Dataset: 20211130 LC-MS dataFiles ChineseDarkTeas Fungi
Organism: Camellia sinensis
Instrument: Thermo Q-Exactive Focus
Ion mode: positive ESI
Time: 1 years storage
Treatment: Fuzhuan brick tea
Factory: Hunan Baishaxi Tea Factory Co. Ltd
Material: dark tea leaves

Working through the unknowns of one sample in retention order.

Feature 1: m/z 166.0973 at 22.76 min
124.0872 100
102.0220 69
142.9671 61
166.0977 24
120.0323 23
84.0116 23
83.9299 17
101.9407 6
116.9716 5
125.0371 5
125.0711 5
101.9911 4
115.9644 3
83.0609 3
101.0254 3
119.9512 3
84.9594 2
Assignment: Ion formula probably C8H12N3O+. This spectrum alone may not be enough to confirm it.
Peaks: 120.0323: C6H4N2O+•; 124.0872: C6H10N3+ (C2H2O lost); 125.0711: C6H9N2O+ (C2H3N lost); 166.0977: C8H12N3O+ precursor

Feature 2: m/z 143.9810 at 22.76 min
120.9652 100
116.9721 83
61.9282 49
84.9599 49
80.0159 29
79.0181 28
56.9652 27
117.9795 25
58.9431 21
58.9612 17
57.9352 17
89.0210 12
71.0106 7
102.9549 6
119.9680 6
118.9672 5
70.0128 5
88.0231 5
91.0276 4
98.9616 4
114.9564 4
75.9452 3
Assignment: Reads as inorganic or metal-containing ion.

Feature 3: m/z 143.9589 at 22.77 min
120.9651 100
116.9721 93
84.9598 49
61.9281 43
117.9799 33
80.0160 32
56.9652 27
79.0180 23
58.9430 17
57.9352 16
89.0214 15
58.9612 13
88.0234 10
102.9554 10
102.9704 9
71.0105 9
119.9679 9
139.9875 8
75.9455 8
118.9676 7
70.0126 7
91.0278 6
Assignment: Reads as inorganic or metal-containing ion.
